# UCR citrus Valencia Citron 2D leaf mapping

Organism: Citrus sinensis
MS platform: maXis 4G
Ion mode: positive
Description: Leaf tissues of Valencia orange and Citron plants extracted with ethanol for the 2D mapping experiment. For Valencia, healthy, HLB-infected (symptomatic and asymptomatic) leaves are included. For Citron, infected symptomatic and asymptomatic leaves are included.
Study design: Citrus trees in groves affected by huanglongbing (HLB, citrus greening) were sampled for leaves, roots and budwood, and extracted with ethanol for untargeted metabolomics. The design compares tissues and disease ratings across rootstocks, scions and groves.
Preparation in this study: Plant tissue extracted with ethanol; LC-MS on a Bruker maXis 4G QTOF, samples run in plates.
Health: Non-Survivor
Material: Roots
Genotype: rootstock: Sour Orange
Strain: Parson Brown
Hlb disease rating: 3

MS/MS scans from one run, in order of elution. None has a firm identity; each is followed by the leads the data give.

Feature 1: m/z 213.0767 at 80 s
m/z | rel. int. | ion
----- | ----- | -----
83.052 | 101 | 
93.070 | 72 | C7H9+
95.088 | 82 | 
119.047 | 66 | 
120.081 | 85 | 
121.064 | 693 | C8H9O+
149.060 | 999 | C9H9O2+
150.042 | 63 | 
150.061 | 161 | 
162.008 | 117 | 
167.069 | 113 | C9H11O3+
169.125 | 69 | 
177.052 | 95 | 
177.133 | 79 | 
195.064 | 476 | C10H11O4+
196.074 | 72 | 
208.995 | 123 | 
213.076 | 977 | precursor
Ion C10H13O5+, likely [M+H]+ of C10H12O5; structure open.

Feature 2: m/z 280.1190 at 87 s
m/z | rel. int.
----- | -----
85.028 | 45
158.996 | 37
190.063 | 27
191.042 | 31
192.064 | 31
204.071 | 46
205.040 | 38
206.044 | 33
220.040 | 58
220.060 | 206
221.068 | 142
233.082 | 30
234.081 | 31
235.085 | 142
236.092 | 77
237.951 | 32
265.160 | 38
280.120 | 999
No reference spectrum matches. Tentative formulas, best first: C14H18NO5+ (score 0.57, explains 54%). Top candidate: [M+H]+ of C14H17NO5. Assuming C14H18NO5+: fragments: 236.092 C12H14NO4+, 233.082 C13H13O4+, 220.060 C11H10NO4+, 206.044 C10H8NO4+, 192.064 C10H10NO3+, 85.028 C4H5O2+.

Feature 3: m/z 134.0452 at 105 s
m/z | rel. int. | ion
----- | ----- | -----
88.038 | 342 | C3H6NO2+
116.038 | 185 | 
132.045 | 53 | 
134.045 | 999 | precursor
Ion C4H8NO4+, likely [M+H]+ of C4H7NO4; structure open.
Candidates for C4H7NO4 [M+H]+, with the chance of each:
- Aspartic acid, NC(CC(=O)O)C(=O)O 0.37
- 3-amino-4-hydroxy-2-oxobutanoic acid, NC(CO)C(=O)C(=O)O 0.05
- Iminodiacetic acid, O=C(O)CNCC(=O)O 0.04
- other 0.54

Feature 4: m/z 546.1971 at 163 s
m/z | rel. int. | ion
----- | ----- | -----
85.029 | 27 | 
103.038 | 29 | 
105.033 | 275 | C7H5O+
118.066 | 50 | 
127.038 | 60 | C6H7O3+
145.048 | 29 | 
162.055 | 28 | 
207.065 | 48 | C11H11O4+
208.098 | 27 | 
222.090 | 46 | C15H12NO+
240.102 | 999 | C15H14NO2+
241.108 | 112 | 
242.113 | 28 | 
281.082 | 26 | 
285.068 | 95 | 
289.056 | 29 | 
544.256 | 51 | 
546.198 | 42 | precursor
Best ion formula, uncertain: C27H32NO11+.

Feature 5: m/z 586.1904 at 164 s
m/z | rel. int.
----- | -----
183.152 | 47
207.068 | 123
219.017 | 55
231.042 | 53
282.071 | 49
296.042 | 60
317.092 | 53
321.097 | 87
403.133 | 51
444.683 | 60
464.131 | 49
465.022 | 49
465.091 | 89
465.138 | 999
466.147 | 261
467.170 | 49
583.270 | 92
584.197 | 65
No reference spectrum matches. Tentative formulas, best first: C22H37NO15P+ (score 0.23, explains 72%); C29H32NO12+ (score 0.08, explains 72%).

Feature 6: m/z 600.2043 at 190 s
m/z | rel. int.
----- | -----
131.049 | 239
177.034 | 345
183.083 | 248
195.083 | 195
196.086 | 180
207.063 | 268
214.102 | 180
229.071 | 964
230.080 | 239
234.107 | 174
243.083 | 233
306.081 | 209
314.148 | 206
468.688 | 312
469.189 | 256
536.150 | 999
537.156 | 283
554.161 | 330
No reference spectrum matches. No formula scored well. Losses from the precursor: C2H6O to 554.161.

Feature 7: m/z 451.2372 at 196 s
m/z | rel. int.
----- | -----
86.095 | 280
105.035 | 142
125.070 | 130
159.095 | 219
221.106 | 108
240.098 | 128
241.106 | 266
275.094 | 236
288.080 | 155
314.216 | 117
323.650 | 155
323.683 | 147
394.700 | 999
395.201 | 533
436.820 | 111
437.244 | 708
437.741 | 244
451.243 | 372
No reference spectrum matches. No formula scored well. By mass alone: 86.095 C5H12N+. Possible markers: 86.095 (leucine or isoleucine immonium).

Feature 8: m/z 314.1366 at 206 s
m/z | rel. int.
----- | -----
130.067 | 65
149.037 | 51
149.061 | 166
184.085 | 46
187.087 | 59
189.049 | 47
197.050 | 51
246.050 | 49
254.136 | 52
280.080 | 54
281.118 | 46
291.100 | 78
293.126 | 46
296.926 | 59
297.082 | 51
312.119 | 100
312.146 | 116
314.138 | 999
Best ion formula, uncertain: C16H21NNaO4+. Another ion of the same compound would help confirm this.

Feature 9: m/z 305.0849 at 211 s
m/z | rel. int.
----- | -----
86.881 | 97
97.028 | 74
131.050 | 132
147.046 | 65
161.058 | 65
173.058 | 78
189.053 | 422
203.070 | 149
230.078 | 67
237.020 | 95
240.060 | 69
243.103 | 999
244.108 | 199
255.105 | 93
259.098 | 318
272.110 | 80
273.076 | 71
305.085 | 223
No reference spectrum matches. Tentative formulas, best first: C16H17O4S+ (score 0.54, explains 77%). Top candidate: [M+H]+ of C16H16O4S. Assuming C16H17O4S+: peaks explained: 259.098 C15H15O4+, 243.103 C15H15O3+, 237.020 C11H9O4S+, 203.070 C12H11O3+, 189.053 C11H9O3+, 173.058 C11H9O2+, 161.058 C10H9O2+, 131.050 C9H7O+, 97.028 C5H5O2+.

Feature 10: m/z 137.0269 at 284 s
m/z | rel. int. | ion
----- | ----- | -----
92.059 | 38 | 
119.016 | 999 | C4H7O2S+
120.972 | 40 | 
120.991 | 32 | 
126.043 | 43 | 
133.983 | 62 | 
137.028 | 663 | precursor
Ion C4H9O3S+, likely [M+H]+ of C4H8O3S; structure open.
Candidates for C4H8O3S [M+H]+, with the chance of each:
- 1,1-dioxothiolan-3-ol, O=S1(=O)CCC(O)C1 0.08
- CS(=O)CC(O)C=O (in silico) 0.05
- other 0.87

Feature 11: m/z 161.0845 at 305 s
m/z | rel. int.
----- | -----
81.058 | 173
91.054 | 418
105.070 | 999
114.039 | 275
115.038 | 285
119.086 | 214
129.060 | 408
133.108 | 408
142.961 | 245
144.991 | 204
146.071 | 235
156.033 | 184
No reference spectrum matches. No formula scored well. By mass alone: 119.086 C9H11+, 105.070 C8H9+.

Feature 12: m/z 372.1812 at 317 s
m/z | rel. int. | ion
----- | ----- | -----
113.060 | 41 | C6H9O2+
164.056 | 33 | 
169.086 | 66 | C9H13O3+
173.060 | 40 | C11H9O2+
175.033 | 35 | 
187.044 | 46 | 
187.097 | 138 | C9H15O4+
189.054 | 140 | C11H9O3+
201.052 | 61 | 
215.068 | 32 | 
228.080 | 32 | 
243.103 | 999 | C15H15O3+
244.107 | 111 | 
245.130 | 34 | 
255.102 | 505 | C16H15O3+
256.104 | 62 | 
355.152 | 148 | C21H23O5+
356.155 | 32 | 
Ion C21H26NO5+, likely [M+NH4]+ of C21H22O5; structure open.

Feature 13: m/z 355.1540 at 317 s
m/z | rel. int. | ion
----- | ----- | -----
113.061 | 63 | C6H9O2+
131.052 | 68 | 
158.013 | 42 | 
173.064 | 45 | 
187.040 | 70 | C11H7O3+
189.053 | 193 | C11H9O3+
195.084 | 41 | 
201.055 | 69 | C12H9O3+
210.068 | 48 | 
225.087 | 60 | 
234.085 | 45 | 
242.970 | 38 | 
243.101 | 999 | C15H15O3+
244.104 | 199 | 
255.101 | 350 | C16H15O3+
256.100 | 67 | 
337.144 | 38 | 
355.156 | 40 | precursor
Best ion formula, uncertain: C21H23O5+.

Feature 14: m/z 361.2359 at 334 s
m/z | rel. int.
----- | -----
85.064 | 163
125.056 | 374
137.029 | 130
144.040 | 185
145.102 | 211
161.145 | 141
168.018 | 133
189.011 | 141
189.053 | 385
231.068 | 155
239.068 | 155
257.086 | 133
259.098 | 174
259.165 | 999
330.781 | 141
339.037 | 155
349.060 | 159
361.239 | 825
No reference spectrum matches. No formula scored well. By mass alone: 145.102 C11H13+.

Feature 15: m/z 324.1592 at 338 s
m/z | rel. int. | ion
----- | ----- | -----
91.052 | 82 | 
119.049 | 358 | C8H7O+
121.028 | 193 | C7H5O2+
121.066 | 49 | C8H9O+
194.104 | 49 | 
201.165 | 56 | 
220.182 | 54 | 
222.092 | 999 | C15H12NO+
224.110 | 55 | 
258.113 | 179 | C15H16NO3+
259.094 | 92 | 
271.097 | 59 | 
272.072 | 72 | 
281.080 | 180 | 
283.091 | 54 | 
290.085 | 67 | 
299.097 | 64 | 
303.060 | 54 | 
Best ion formula, uncertain: C20H22NO3+.

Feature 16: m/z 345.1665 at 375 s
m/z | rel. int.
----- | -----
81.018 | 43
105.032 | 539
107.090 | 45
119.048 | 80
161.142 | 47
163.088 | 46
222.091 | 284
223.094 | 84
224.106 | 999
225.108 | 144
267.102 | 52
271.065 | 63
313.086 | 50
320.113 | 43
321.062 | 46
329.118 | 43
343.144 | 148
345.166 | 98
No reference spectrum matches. No formula scored well.

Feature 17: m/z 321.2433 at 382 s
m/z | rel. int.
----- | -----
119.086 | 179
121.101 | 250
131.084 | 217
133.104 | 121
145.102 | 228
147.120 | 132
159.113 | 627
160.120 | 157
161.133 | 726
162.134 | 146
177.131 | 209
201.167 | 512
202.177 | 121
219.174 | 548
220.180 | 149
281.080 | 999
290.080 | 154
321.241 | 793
Best ion formula, uncertain: C20H33O3+. Some main peaks are unassigned, so the spectrum may be mixed.

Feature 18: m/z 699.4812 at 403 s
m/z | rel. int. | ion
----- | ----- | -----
127.122 | 30 | 
159.116 | 36 | 
161.131 | 74 | 
162.141 | 39 | 
229.091 | 26 | 
259.166 | 233 | C15H24NaO2+
260.164 | 43 | 
318.107 | 25 | 
361.236 | 999 | 
362.196 | 28 | 
362.242 | 232 | 
365.146 | 32 | 
423.198 | 34 | 
579.260 | 37 | 
641.212 | 28 | 
654.733 | 27 | 
685.314 | 32 | 
699.483 | 212 | precursor
Best ion formula, uncertain: C40H68NaO8+.

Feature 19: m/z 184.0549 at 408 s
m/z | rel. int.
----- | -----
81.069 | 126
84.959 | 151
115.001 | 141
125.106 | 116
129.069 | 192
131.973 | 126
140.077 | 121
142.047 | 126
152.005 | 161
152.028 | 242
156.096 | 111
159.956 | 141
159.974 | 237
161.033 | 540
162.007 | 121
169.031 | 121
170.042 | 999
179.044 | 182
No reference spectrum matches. No formula scored well. Losses from the precursor: CH4O to 152.028.

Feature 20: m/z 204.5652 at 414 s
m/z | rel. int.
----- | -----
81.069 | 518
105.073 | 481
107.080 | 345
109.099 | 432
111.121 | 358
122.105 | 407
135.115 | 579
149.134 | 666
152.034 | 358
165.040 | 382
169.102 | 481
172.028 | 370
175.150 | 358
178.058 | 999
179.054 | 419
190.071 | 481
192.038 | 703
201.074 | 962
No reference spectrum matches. No formula scored well.

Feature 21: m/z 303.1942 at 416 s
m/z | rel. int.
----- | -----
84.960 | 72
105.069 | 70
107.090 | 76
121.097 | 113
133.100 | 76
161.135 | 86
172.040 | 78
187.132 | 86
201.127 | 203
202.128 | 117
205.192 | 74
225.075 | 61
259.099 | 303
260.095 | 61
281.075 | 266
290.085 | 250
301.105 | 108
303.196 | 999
Best ion formula, uncertain: C17H28NaO3+. A better scan would help confirm this.

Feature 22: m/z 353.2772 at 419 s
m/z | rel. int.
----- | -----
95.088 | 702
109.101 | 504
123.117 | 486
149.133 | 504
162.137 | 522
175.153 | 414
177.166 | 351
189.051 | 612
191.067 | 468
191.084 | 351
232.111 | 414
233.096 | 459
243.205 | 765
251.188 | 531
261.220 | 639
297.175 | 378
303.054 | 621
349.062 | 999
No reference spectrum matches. No formula scored well. By mass alone: 149.133 C11H17+, 123.117 C9H15+, 109.101 C8H13+.

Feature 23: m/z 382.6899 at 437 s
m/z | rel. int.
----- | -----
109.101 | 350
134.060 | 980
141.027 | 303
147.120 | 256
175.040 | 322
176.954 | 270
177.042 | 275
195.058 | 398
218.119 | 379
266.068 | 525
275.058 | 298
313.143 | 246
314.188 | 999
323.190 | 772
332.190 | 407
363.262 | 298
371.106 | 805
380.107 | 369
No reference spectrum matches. No formula scored well. By mass alone: 109.101 C8H13+.

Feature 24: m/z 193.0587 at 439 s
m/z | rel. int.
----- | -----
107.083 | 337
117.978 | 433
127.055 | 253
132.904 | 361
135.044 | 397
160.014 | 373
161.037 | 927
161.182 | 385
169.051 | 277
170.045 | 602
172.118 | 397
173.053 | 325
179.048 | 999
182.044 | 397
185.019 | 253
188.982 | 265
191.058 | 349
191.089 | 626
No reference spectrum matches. No formula scored well. Losses from the precursor: HF to 173.053.

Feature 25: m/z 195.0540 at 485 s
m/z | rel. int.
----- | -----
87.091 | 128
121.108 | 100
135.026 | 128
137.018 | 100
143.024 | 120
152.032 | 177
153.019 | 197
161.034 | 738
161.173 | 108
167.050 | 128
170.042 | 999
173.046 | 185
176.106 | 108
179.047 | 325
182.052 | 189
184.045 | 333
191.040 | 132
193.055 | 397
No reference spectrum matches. No formula scored well. By mass alone: 87.091 C4H11N2+.

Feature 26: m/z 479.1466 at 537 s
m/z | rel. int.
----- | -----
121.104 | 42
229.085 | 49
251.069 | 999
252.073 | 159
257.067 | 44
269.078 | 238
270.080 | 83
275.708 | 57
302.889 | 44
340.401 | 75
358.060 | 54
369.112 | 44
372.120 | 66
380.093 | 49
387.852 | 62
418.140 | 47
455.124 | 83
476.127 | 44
Best ion formula, uncertain: C28H24NaO6+. Another ion of the same compound would help confirm this.
